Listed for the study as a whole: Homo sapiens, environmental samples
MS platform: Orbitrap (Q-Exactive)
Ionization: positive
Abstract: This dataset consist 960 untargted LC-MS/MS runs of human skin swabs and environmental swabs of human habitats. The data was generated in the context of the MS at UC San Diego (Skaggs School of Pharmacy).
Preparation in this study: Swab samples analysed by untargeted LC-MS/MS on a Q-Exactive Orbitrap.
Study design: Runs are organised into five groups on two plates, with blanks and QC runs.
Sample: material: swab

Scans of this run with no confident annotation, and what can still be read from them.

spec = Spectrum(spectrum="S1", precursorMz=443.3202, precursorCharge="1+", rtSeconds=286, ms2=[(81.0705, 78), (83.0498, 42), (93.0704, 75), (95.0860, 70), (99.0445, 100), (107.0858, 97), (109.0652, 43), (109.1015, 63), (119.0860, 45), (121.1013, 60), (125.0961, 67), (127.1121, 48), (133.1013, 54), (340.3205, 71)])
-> Small ions: 133.1013 C10H13+, 127.1121 C8H15O+, 125.0961 C8H13O+, 121.1013 C9H13+, 119.0860 C9H11+, 109.1015 C8H13+, 109.0652 C7H9O+, 107.0858 C8H11+, 99.0445 C5H7O2+, 95.0860 C7H11+, 93.0704 C7H9+, 83.0498 C5H7O+, 81.0705 C6H9+.

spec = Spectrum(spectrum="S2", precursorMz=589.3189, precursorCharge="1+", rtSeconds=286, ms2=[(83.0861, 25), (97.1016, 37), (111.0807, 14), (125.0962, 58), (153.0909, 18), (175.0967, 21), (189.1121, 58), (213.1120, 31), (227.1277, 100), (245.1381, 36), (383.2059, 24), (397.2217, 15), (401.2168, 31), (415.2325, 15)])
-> Ion formula probably C29H49O12+.
Peak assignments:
83.0861 = C6H11+
97.1016 = C7H13+
111.0807 = C7H11O+
125.0962 = C8H13O+
153.0909 = C9H13O2+
175.0967 = C8H15O4+
189.1121 = C9H17O4+
213.1120 = C11H17O4+
227.1277 = C12H19O4+
245.1381 = C12H21O5+
383.2059 = C20H31O7+
397.2217 = C21H33O7+ (C8H16O5 lost)
401.2168 = C20H33O8+ (C9H16O4 lost)
415.2325 = C21H35O8+ (C8H14O4 lost)

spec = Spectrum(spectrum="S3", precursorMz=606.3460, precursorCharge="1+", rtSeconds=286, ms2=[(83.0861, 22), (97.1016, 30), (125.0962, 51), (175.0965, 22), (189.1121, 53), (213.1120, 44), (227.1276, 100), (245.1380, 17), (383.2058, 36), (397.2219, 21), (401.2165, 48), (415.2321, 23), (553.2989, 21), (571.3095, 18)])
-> Ion formula probably C29H52NO12+.
Peak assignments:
83.0861 = C6H11+
97.1016 = C7H13+
125.0962 = C8H13O+
175.0965 = C8H15O4+
189.1121 = C9H17O4+
213.1120 = C11H17O4+
227.1276 = C12H19O4+
245.1380 = C12H21O5+
383.2058 = C20H31O7+
397.2219 = C21H33O7+
401.2165 = C20H33O8+
415.2321 = C21H35O8+ (C8H17NO4 lost)
553.2989 = C29H45O10+ (2 H2O + NH3 lost)
571.3095 = C29H47O11+ (H2O + NH3 lost)

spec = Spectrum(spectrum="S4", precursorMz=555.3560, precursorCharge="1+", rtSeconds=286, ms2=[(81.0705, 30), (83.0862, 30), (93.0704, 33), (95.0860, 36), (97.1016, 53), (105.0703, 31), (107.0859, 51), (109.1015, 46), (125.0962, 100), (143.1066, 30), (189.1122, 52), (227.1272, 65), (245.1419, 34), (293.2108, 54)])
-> Small ions: 143.1066 C8H15O2+, 125.0962 C8H13O+, 109.1015 C8H13+, 107.0859 C8H11+, 105.0703 C8H9+, 97.1016 C7H13+, 95.0860 C7H11+, 93.0704 C7H9+, 83.0862 C6H11+, 81.0705 C6H9+.

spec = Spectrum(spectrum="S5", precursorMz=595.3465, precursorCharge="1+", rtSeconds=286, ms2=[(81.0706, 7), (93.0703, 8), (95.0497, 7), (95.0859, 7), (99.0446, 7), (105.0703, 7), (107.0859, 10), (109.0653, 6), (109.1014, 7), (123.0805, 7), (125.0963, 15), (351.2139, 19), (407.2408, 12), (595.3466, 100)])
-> Ion formula probably C32H51O10+. This ion alone may not settle the call.
Peak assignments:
81.0706 = C6H9+
93.0703 = C7H9+
95.0497 = C6H7O+
95.0859 = C7H11+
99.0446 = C5H7O2+
105.0703 = C8H9+
107.0859 = C8H11+
109.0653 = C7H9O+
109.1014 = C8H13+
125.0963 = C8H13O+
595.3466 = C32H51O10+ (precursor)

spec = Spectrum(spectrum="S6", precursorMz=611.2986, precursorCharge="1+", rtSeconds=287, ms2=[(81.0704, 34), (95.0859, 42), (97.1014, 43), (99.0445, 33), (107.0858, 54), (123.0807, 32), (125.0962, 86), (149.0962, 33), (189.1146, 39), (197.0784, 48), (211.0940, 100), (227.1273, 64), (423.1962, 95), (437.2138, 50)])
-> Small ions: 149.0962 C10H13O+, 125.0962 C8H13O+, 107.0858 C8H11+, 99.0445 C5H7O2+, 97.1014 C7H13+, 95.0859 C7H11+, 81.0704 C6H9+.

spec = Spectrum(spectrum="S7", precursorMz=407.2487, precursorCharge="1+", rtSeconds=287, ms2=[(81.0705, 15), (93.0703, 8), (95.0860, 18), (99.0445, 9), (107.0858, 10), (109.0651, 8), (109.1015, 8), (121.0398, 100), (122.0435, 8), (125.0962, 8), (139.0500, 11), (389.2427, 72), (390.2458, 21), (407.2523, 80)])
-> Small ions: 139.0500 C6H7N2O2+, 125.0962 C8H13O+, 109.1015 C8H13+, 109.0651 C7H9O+, 107.0858 C8H11+, 99.0445 C5H7O2+, 95.0860 C7H11+, 93.0703 C7H9+, 81.0705 C6H9+.

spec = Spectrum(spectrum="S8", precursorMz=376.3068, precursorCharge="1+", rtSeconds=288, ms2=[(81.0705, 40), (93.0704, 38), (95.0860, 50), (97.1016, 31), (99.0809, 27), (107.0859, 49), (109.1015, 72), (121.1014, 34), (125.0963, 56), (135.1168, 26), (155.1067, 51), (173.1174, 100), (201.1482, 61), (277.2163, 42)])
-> C20H42NO5+; most likely C20H38O5 as [M+NH4]+. No structure assigned.
Peak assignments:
81.0705 = C6H9+
93.0704 = C7H9+
95.0860 = C7H11+
97.1016 = C7H13+
99.0809 = C6H11O+
107.0859 = C8H11+
109.1015 = C8H13+
121.1014 = C9H13+
125.0963 = C8H13O+
135.1168 = C10H15+
155.1067 = C9H15O2+
173.1174 = C9H17O3+
201.1482 = C11H21O3+ (C9H21NO2 lost)
277.2163 = C18H29O2+ (C2H13NO3 lost)

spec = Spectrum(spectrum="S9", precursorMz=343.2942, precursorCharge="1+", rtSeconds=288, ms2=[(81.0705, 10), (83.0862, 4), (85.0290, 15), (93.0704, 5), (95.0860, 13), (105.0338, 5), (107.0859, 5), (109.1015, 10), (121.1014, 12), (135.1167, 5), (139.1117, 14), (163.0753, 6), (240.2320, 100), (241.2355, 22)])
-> Ion formula probably C19H39N2O3+. Class: Carboxylic acids and derivatives.
Peak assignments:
81.0705 = C6H9+
83.0862 = C6H11+
85.0290 = C4H5O2+
93.0704 = C7H9+
95.0860 = C7H11+
105.0338 = C7H5O+
107.0859 = C8H11+
109.1015 = C8H13+
121.1014 = C9H13+
135.1167 = C10H15+
139.1117 = C9H15O+
163.0753 = C10H11O2+ (C9H28N2O lost)
240.2320 = C15H30NO+ (C4H9NO2 lost)

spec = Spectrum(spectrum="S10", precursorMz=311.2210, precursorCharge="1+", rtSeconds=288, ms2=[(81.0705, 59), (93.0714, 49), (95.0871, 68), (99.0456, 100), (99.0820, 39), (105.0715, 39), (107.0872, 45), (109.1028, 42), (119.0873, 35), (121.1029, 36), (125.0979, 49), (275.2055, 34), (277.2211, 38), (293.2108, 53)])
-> Composition C18H31O4+; not identified further. A better scan would help confirm this. Much of the strong signal is not assigned to this ion.

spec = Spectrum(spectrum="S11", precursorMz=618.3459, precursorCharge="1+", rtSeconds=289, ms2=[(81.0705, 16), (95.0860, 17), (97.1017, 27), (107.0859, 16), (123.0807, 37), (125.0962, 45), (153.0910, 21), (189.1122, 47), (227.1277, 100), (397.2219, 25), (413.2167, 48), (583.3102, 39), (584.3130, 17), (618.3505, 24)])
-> Losses from the precursor: H2O + NH3 to 583.3102. Small ions: 125.0962 C8H13O+, 107.0859 C8H11+, 97.1017 C7H13+, 95.0860 C7H11+, 81.0705 C6H9+. Candidate ion formulas, none certain: C30H52NO12+, score 0.13.

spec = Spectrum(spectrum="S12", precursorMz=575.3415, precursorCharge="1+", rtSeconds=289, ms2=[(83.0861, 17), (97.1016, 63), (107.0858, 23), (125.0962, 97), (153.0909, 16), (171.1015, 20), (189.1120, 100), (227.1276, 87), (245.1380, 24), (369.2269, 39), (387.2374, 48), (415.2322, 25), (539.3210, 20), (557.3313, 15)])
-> Ion formula probably C29H51O11+.
Peak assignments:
83.0861 = C6H11+
97.1016 = C7H13+
107.0858 = C8H11+
125.0962 = C8H13O+
153.0909 = C9H13O2+
171.1015 = C9H15O3+
189.1120 = C9H17O4+
227.1276 = C12H19O4+
245.1380 = C12H21O5+
369.2269 = C20H33O6+
387.2374 = C20H35O7+ (C9H16O4 lost)
415.2322 = C21H35O8+ (C8H16O3 lost)
539.3210 = C29H47O9+ (2 H2O lost)
557.3313 = C29H49O10+ (H2O lost)

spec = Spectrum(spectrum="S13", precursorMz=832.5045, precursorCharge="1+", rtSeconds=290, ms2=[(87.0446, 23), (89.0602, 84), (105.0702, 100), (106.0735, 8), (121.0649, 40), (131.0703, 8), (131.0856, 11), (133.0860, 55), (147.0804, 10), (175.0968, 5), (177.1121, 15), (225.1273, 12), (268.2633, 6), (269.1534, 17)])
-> C42H74NO15+; most likely C42H70O15 as [M+NH4]+. No structure assigned.
Peak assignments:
87.0446 = C4H7O2+
89.0602 = C4H9O2+
105.0702 = C8H9+
121.0649 = C8H9O+
131.0703 = C6H11O3+
131.0856 = C10H11+
133.0860 = C6H13O3+
147.0804 = C10H11O+
175.0968 = C8H15O4+
177.1121 = C8H17O4+
225.1273 = C16H17O+
268.2633 = C17H34NO+
269.1534 = C18H21O2+

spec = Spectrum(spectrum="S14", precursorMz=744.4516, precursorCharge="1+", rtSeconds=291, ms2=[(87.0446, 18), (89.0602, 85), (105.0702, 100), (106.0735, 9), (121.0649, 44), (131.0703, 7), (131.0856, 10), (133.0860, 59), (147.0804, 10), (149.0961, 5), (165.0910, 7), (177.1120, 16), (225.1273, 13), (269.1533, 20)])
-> C38H66NO13+; most likely C38H62O13 as [M+NH4]+. No structure assigned.
Peak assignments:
87.0446 = C4H7O2+
89.0602 = C4H9O2+
105.0702 = C8H9+
121.0649 = C8H9O+
131.0703 = C6H11O3+
131.0856 = C10H11+
133.0860 = C6H13O3+
147.0804 = C10H11O+
149.0961 = C10H13O+
165.0910 = C10H13O2+
177.1120 = C8H17O4+
225.1273 = C16H17O+
269.1533 = C18H21O2+

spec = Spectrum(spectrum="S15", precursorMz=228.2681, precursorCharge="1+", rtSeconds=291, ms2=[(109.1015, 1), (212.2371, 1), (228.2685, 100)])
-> Composition C15H34N+; not identified further.

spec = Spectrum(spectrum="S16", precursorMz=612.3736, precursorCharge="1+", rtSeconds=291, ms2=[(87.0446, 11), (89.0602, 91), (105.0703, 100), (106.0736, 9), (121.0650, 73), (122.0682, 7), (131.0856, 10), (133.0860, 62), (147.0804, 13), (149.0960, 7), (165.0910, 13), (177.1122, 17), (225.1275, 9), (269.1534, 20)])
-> C32H54NO10+; most likely C32H50O10 as [M+NH4]+. No structure assigned.
Peak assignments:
87.0446 = C4H7O2+
89.0602 = C4H9O2+
105.0703 = C8H9+
121.0650 = C8H9O+
131.0856 = C10H11+
133.0860 = C6H13O3+
147.0804 = C10H11O+
149.0960 = C10H13O+
165.0910 = C10H13O2+
177.1122 = C8H17O4+
225.1275 = C16H17O+
269.1534 = C18H21O2+
Chance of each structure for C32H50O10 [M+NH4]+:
CC(c1ccccc1)c1ccc(OCCOCCOCCOCCOCCOCCOCCOCCOCCO)cc1 (in silico) (9%)
OCCOCCOCCOCCOCCOCCOCCOCCOCCOc1ccccc1CCc1ccccc1 (in silico) (3%)
something else (88%)

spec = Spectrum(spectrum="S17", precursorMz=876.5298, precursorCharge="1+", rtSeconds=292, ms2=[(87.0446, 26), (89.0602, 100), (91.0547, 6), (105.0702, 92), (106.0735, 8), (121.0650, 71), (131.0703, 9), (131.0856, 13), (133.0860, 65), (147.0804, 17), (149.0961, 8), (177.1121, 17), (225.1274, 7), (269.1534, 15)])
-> C44H78NO16+; most likely C44H74O16 as [M+NH4]+. No structure assigned.
Peak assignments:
87.0446 = C4H7O2+
89.0602 = C4H9O2+
91.0547 = C7H7+
105.0702 = C8H9+
121.0650 = C8H9O+
131.0703 = C6H11O3+
131.0856 = C10H11+
133.0860 = C6H13O3+
147.0804 = C10H11O+
149.0961 = C10H13O+
177.1121 = C8H17O4+
225.1274 = C16H17O+
269.1534 = C18H21O2+

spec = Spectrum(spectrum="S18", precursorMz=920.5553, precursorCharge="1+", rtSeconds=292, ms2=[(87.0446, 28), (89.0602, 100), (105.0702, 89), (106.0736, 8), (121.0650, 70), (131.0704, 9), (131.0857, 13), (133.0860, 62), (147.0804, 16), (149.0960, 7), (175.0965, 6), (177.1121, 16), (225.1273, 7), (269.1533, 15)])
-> C46H82NO17+; most likely C46H78O17 as [M+NH4]+. No structure assigned.
Peak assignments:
87.0446 = C4H7O2+
89.0602 = C4H9O2+
105.0702 = C8H9+
121.0650 = C8H9O+
131.0704 = C6H11O3+
131.0857 = C10H11+
133.0860 = C6H13O3+
147.0804 = C10H11O+
149.0960 = C10H13O+
175.0965 = C8H15O4+
177.1121 = C8H17O4+
225.1273 = C16H17O+
269.1533 = C18H21O2+

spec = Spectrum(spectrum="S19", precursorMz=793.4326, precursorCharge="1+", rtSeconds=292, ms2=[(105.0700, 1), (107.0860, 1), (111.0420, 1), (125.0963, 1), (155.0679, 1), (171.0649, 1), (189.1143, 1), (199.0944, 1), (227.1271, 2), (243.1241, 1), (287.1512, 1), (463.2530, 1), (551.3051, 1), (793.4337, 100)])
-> C40H66NaO14+; most likely C40H66O14 as [M+Na]+. No structure assigned. This ion alone may not settle the call.
Peak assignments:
105.0700 = C8H9+
107.0860 = C8H11+
111.0420 = C4H8NaO2+
125.0963 = C8H13O+
155.0679 = C6H12NaO3+
171.0649 = C8H11O4+
199.0944 = C8H16NaO4+
227.1271 = C12H19O4+
793.4337 = C40H66NaO14+ (precursor)

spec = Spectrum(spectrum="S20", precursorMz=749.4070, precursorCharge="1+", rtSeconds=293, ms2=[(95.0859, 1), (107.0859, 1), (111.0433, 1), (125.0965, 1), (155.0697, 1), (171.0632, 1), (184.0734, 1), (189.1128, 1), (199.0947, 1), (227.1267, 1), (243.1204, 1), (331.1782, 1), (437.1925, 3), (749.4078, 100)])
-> Small ions: 125.0965 C8H13O+, 107.0859 C8H11+, 95.0859 C7H11+.

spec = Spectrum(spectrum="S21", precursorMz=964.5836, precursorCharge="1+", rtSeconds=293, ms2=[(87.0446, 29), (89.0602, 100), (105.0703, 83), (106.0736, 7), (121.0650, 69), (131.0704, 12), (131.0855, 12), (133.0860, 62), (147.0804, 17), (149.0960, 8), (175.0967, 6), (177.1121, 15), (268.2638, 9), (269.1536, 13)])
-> Ion formula probably C48H86NO18+.
Peak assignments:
87.0446 = C4H7O2+
89.0602 = C4H9O2+
105.0703 = C8H9+
121.0650 = C8H9O+
131.0704 = C6H11O3+
131.0855 = C10H11+
133.0860 = C6H13O3+
147.0804 = C10H11O+
149.0960 = C10H13O+
175.0967 = C8H15O4+
177.1121 = C8H17O4+
268.2638 = C17H34NO+
269.1536 = C18H21O2+

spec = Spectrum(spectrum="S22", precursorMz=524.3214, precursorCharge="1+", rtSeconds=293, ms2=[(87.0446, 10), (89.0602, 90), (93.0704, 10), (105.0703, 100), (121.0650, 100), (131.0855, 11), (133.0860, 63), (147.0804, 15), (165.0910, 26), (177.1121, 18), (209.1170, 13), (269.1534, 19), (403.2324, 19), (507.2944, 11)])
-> Ion formula probably C28H46NO8+.
Peak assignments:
87.0446 = C4H7O2+
93.0704 = C7H9+
105.0703 = C8H9+
121.0650 = C8H9O+
131.0855 = C10H11+
147.0804 = C10H11O+
165.0910 = C10H13O2+
209.1170 = C12H17O3+
269.1534 = C18H21O2+
403.2324 = C20H35O8+ (C8H11N lost)
507.2944 = C28H43O8+ (NH3 lost)

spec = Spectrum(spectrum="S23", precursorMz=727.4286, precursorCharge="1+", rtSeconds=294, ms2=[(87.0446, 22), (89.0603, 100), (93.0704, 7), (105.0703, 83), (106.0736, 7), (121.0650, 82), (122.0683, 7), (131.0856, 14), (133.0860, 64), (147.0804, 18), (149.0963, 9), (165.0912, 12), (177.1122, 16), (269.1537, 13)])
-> Small ions: 149.0963 C10H13O+, 133.0860 C6H13O3+, 131.0856 C10H11+, 121.0650 C8H9O+, 105.0703 C8H9+, 93.0704 C7H9+, 89.0603 C4H9O2+, 87.0446 C4H7O2+. Often a marker: 133.0860 (polyethylene glycol unit), 89.0603 (polyethylene glycol unit); isomers are possible.

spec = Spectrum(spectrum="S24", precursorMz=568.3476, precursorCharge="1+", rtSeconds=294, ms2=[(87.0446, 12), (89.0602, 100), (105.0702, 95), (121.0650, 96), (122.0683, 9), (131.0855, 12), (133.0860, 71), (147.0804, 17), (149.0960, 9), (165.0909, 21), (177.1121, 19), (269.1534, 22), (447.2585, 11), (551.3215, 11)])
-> C30H50NO9+; most likely C30H46O9 as [M+NH4]+. No structure assigned.
Peak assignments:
87.0446 = C4H7O2+
89.0602 = C4H9O2+
105.0702 = C8H9+
121.0650 = C8H9O+
131.0855 = C10H11+
133.0860 = C6H13O3+
147.0804 = C10H11O+
149.0960 = C10H13O+
165.0909 = C10H13O2+
177.1121 = C8H17O4+
269.1534 = C18H21O2+
447.2585 = C22H39O9+ (C8H11N lost)
551.3215 = C30H47O9+ (NH3 lost)
Chance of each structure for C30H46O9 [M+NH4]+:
CC(c1ccccc1)c1ccc(OCCOCCOCCOCCOCCOCCOCCOCCO)cc1 (in silico) (10%)
something else (90%)

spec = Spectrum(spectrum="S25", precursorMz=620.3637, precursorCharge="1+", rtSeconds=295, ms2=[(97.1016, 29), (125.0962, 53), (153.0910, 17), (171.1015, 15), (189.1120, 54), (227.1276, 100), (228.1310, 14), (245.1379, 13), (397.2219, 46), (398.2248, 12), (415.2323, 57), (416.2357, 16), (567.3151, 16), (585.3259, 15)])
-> Ion formula probably C30H54NO12+.
Peak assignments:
97.1016 = C7H13+
125.0962 = C8H13O+
153.0910 = C9H13O2+
171.1015 = C9H15O3+
189.1120 = C9H17O4+
227.1276 = C12H19O4+
245.1379 = C12H21O5+
397.2219 = C21H33O7+
415.2323 = C21H35O8+
567.3151 = C30H47O10+ (2 H2O + NH3 lost)
585.3259 = C30H49O11+ (H2O + NH3 lost)

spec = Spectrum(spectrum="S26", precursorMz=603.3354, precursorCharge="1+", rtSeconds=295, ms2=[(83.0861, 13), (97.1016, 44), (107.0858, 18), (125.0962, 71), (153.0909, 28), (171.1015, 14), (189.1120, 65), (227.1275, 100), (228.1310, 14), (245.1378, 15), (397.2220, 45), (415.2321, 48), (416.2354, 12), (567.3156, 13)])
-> Ion formula probably C30H51O12+.
Peak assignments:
83.0861 = C6H11+
97.1016 = C7H13+
107.0858 = C8H11+
125.0962 = C8H13O+
153.0909 = C9H13O2+
171.1015 = C9H15O3+
189.1120 = C9H17O4+
227.1275 = C12H19O4+
245.1378 = C12H21O5+
397.2220 = C21H33O7+
415.2321 = C21H35O8+ (C9H16O4 lost)
567.3156 = C30H47O10+ (2 H2O lost)

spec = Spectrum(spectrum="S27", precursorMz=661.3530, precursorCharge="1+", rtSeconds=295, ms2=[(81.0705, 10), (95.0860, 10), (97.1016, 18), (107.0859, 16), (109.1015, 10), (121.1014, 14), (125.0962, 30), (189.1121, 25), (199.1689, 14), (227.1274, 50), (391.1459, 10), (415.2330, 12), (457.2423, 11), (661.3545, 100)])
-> Ion formula probably C34H54NaO11+. This ion alone may not settle the call.
Peak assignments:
81.0705 = C6H9+
95.0860 = C7H11+
97.1016 = C7H13+
107.0859 = C8H11+
109.1015 = C8H13+
121.1014 = C9H13+
125.0962 = C8H13O+
189.1121 = C9H17O4+
199.1689 = C12H23O2+
227.1274 = C12H19O4+
415.2330 = C21H35O8+
661.3545 = C34H54NaO11+ (precursor)

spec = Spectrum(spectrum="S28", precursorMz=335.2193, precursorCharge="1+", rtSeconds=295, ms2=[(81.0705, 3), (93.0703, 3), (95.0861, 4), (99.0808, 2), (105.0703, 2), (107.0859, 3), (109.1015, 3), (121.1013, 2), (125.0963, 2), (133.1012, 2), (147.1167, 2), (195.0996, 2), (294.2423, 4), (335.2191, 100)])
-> Composition C18H32NaO4+; not identified further.
Peak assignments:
81.0705 = C6H9+
93.0703 = C7H9+
95.0861 = C7H11+
99.0808 = C6H11O+
105.0703 = C8H9+
107.0859 = C8H11+
109.1015 = C8H13+
121.1013 = C9H13+
125.0963 = C8H13O+
133.1012 = C10H13+
147.1167 = C11H15+ (C7H17NaO4 lost)
195.0996 = C9H16NaO3+ (C9H16O lost)
335.2191 = C18H32NaO4+ (precursor)

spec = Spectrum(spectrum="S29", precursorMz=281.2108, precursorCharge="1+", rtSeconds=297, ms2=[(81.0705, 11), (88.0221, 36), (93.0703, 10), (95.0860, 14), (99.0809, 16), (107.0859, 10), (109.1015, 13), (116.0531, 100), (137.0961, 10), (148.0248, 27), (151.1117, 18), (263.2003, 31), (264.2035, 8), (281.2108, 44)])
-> C17H29O3+; most likely C17H28O3 as [M+H]+. No structure assigned. Much of the strong signal is not assigned to this ion.
